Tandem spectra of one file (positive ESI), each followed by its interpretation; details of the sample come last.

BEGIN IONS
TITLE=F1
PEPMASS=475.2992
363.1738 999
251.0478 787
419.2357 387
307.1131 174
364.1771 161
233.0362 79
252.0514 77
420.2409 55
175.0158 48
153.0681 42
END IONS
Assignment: Ion C28H44O4P+, likely [M+H]+ of C28H43O4P; structure open. Class: Organic phosphoric acids and derivatives. Estimated probability 0.86. tR 6.5 min.
Candidates for C28H43O4P [M+H]+, with the chance of each: bis(2,4-ditert-butylphenyl) hydrogen phosphate, CC(C)(C)c1ccc(OP(=O)(O)Oc2ccc(C(C)(C)C)cc2C(C)(C)C)c(C(C)(C)C)c1: 30%; bis(2,6-ditert-butylphenyl) hydrogen phosphate, CC(C)(C)c1cccc(C(C)(C)C)c1OP(=O)(O)Oc1c(C(C)(C)C)cccc1C(C)(C)C: 7%; CC(C)(C)CC(C)(C)c1ccc(OP(=O)(O)Oc2ccc(C(C)(C)CC(C)(C)C)cc2)cc1: 4%; bis(3,5-ditert-butylphenyl) hydrogen phosphate, CC(C)(C)c1cc(OP(=O)(O)Oc2cc(C(C)(C)C)cc(C(C)(C)C)c2)cc(C(C)(C)C)c1: 3%; not listed: 56%
Peak assignments: m/z 419.2357 C24H36O4P+ (loss of C4H8); m/z 363.1738 C20H28O4P+; m/z 251.0478 C12H12O4P+; m/z 233.0362 C12H10O3P+; m/z 175.0158 C6H8O4P+; m/z 153.0681 C5H14O3P+

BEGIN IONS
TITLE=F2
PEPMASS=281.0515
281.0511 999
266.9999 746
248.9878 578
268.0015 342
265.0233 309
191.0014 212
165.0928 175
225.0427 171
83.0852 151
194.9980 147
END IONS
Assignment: Best ion formula, uncertain: C11H9F3N2NaO2+. May be an in-source fragment. Some main peaks are unassigned, so the spectrum may be mixed. tR 6.5 min.

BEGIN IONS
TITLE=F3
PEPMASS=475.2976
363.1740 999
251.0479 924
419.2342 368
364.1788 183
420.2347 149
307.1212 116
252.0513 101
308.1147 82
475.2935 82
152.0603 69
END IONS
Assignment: Ion C28H44O4P+, likely [M+H]+ of C28H43O4P; structure open. Estimated probability 0.82. tR 6.5 min.
Candidates for C28H43O4P [M+H]+, with the chance of each: CC(C)(C)CC(C)(C)c1ccc(OP(=O)(O)Oc2ccc(C(C)(C)CC(C)(C)C)cc2)cc1: 29%; bis(4-tert-butylphenyl) 2-ethylhexyl phosphate, CCCCC(CC)COP(=O)(Oc1ccc(C(C)(C)C)cc1)Oc1ccc(C(C)(C)C)cc1: 11%; bis(4-octylphenyl) hydrogen phosphate, CCCCCCCCc1ccc(OP(=O)(O)Oc2ccc(CCCCCCCC)cc2)cc1: 10%; 2-hexyldecyl diphenyl phosphate, CCCCCCCCC(CCCCCC)COP(=O)(Oc1ccccc1)Oc1ccccc1: 5%; not listed: 45%
Peak assignments: m/z 475.2935 C28H44O4P+ precursor; m/z 419.2342 C24H36O4P+ (loss of C4H8); m/z 363.1740 C20H28O4P+; m/z 251.0479 C12H12O4P+

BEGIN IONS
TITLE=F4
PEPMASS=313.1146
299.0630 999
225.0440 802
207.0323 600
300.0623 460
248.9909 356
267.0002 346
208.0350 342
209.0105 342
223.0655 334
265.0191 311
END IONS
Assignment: Reads as siloxane background ion. This scan alone may not settle the call. Estimated probability 0.93. tR 6.5 min.

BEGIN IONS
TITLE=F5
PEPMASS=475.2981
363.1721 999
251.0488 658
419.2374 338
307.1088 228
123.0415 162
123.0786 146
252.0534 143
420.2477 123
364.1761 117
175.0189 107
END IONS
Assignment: Ion C28H44O4P+, likely [M+H]+ of C28H43O4P; structure open. Class: Organic phosphoric acids and derivatives. Estimated probability 0.80. tR 6.5 min.
Candidates for C28H43O4P [M+H]+, with the chance of each: bis(4-tert-butylphenyl) 2-ethylhexyl phosphate, CCCCC(CC)COP(=O)(Oc1ccc(C(C)(C)C)cc1)Oc1ccc(C(C)(C)C)cc1: 29%; CC(C)(C)CC(C)(C)c1ccc(OP(=O)(O)Oc2ccc(C(C)(C)CC(C)(C)C)cc2)cc1: 20%; 2-hexyldecyl diphenyl phosphate, CCCCCCCCC(CCCCCC)COP(=O)(Oc1ccccc1)Oc1ccccc1: 7%; bis(2,4-ditert-butylphenyl) hydrogen phosphate, CC(C)(C)c1ccc(OP(=O)(O)Oc2ccc(C(C)(C)C)cc2C(C)(C)C)c(C(C)(C)C)c1: 5%; bis(4-octylphenyl) hydrogen phosphate, CCCCCCCCc1ccc(OP(=O)(O)Oc2ccc(CCCCCCCC)cc2)cc1: 4%; not listed: 35%
Peak assignments: m/z 419.2374 C24H36O4P+ (loss of C4H8); m/z 363.1721 C20H28O4P+; m/z 307.1088 C16H20O4P+

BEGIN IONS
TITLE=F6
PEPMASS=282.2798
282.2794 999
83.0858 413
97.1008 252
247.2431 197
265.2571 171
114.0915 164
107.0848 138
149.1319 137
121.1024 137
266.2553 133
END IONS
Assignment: Tentatively the lipid FA 18:1 amide (C18H35NO, [M+H]+). Estimated probability 0.50. tR 6.5 min.
Peak assignments: m/z 282.2794 C18H36NO+ precursor; m/z 247.2431 C18H31+ (loss of H2O + NH3); m/z 149.1319 C11H17+; m/z 121.1024 C9H13+; m/z 114.0915 C6H12NO+; m/z 107.0848 C8H11+; m/z 97.1008 C7H13+; m/z 83.0858 C6H11+

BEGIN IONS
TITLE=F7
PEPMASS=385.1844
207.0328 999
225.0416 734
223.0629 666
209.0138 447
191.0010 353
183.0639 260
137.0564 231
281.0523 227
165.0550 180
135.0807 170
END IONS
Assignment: Not annotated. tR 6.6 min.

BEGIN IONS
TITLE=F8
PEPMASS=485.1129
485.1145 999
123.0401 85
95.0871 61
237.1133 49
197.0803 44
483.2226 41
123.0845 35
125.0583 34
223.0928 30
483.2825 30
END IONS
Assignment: Best ion formula, uncertain: C23H21F3N2NaO3S+. Another ion of the same compound would help confirm this. Estimated probability 0.82. tR 6.6 min.

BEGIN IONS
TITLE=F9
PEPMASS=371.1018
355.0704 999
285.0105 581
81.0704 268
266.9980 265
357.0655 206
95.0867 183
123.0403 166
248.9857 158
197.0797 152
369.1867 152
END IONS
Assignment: Best ion formula, uncertain: C20H14F3N2O2+. Another ion of the same compound would help confirm this. tR 6.6 min.

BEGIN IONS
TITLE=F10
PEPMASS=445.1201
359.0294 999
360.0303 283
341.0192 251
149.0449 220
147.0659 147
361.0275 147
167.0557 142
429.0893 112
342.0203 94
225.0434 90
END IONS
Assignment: Best ion formula, uncertain: C20H26KN2O5S+. This scan alone may not settle the call. Some main peaks are unassigned, so the spectrum may be mixed. tR 6.7 min.

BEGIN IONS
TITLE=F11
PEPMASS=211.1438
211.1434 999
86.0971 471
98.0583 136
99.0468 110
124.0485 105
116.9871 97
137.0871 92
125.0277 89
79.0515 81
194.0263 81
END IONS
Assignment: Best ion formula, uncertain: C11H19N2O2+. tR 6.7 min.

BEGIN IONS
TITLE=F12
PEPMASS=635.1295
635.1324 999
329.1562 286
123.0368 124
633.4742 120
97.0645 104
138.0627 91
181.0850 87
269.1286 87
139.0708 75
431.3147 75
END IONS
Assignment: Unknown. tR 6.7 min.

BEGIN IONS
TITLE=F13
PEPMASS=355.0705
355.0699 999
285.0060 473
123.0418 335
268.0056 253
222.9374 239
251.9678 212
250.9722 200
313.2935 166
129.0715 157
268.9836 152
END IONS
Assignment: Not annotated. tR 6.7 min.

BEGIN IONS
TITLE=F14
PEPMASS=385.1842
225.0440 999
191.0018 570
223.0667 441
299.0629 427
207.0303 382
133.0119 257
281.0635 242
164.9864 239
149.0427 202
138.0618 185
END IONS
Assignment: Reads as siloxane background ion. This scan alone may not settle the call. Estimated probability 0.93. tR 6.8 min.

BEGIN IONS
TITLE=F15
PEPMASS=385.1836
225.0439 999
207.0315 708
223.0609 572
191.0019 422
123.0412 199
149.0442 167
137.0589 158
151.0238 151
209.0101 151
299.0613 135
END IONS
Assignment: Reads as siloxane background ion. Estimated probability 0.95. tR 6.8 min.

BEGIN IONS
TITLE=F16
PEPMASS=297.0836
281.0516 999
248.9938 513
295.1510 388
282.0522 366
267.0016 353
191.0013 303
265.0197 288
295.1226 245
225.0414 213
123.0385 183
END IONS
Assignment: Best ion formula, uncertain: C12H13F3N2NaO2+. This scan alone may not settle the call. Some main peaks are unassigned, so the spectrum may be mixed. tR 6.8 min.

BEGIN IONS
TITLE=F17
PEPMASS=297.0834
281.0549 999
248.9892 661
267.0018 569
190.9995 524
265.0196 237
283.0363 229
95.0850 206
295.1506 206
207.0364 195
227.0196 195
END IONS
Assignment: Best ion formula, uncertain: C12H13F3N2NaO2+. This scan alone may not settle the call. Some main peaks are unassigned, so the spectrum may be mixed. tR 6.8 min.

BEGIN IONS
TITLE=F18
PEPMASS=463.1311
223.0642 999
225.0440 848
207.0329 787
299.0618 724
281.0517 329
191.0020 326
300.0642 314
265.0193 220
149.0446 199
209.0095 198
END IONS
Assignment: Unknown. tR 6.8 min.

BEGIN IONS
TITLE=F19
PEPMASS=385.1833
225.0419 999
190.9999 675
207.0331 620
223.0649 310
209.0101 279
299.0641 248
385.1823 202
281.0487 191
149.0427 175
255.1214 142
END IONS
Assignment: No confident match or formula. tR 6.8 min.

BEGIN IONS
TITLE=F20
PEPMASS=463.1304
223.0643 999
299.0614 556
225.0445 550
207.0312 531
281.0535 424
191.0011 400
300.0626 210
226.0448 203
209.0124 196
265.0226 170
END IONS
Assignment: Not annotated. tR 6.8 min.

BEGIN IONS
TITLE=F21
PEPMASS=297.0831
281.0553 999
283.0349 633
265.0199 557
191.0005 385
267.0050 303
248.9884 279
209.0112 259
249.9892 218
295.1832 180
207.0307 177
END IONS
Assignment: Best ion formula, uncertain: C12H13F3N2NaO2+. Some main peaks are unassigned, so the spectrum may be mixed. tR 6.9 min.

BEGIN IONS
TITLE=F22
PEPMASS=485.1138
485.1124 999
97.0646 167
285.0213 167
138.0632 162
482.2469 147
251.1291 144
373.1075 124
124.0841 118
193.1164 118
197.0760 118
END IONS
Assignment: Best ion formula, uncertain: C23H21F3N2NaO3S+. Another ion of the same compound would help confirm this. Estimated probability 0.86. tR 6.9 min.
Peak assignments: m/z 485.1124 C23H21F3N2NaO3S+ precursor; m/z 97.0646 C6H9O+

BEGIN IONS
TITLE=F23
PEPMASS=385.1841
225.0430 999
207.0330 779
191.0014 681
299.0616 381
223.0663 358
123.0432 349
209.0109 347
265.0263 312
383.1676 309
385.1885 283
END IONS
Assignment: No confident match or formula. tR 6.9 min.

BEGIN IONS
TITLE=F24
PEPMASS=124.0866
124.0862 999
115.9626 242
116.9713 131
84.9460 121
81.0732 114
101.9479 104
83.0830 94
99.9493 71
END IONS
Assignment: Best ion formula, uncertain: C6H10N3+. This scan alone may not settle the call. tR 6.9 min.

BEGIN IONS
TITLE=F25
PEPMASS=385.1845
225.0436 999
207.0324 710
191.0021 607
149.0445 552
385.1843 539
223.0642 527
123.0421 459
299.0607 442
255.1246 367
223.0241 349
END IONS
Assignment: Best ion formula, uncertain: C19H29O8+. This scan alone may not settle the call. Some main peaks are unassigned, so the spectrum may be mixed. tR 7.0 min.

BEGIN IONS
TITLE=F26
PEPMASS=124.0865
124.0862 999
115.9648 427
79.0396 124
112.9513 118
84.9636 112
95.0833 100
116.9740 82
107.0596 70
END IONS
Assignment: Best ion formula, uncertain: C6H10N3+. This scan alone may not settle the call. tR 7.0 min.

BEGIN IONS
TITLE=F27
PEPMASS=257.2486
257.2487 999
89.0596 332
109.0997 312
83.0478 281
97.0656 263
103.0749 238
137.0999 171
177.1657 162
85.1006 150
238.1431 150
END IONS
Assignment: Composition C16H33O2+; not identified further. tR 7.0 min.

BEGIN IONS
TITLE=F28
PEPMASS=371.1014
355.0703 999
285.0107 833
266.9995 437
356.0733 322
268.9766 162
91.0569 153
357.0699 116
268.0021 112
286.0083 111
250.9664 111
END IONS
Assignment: Reads as siloxane background ion. Estimated probability 0.95. tR 7.0 min.

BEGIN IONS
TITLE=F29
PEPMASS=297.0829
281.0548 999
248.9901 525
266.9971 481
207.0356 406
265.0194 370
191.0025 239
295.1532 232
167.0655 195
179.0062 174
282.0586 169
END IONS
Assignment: Best ion formula, uncertain: C12H13F3N2NaO2+. This scan alone may not settle the call. Some main peaks are unassigned, so the spectrum may be mixed. tR 7.1 min.

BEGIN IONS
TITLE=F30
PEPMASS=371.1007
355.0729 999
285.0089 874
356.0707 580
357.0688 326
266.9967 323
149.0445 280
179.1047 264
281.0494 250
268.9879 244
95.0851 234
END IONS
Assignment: Small ions: 95.0851 C7H11+. tR 7.2 min.

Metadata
Organism: Eggerthella lenta
Instrument: maXis
Preparation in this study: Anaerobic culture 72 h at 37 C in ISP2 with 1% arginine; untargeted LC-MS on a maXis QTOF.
Medium: ISP2 with 1% arginine
Time: 72 h
Setting: anaerobic, 37 C
Method: maXis
Strain: AN51LG
Data set: UCSF E lenta cultures of 30 isolates
Repository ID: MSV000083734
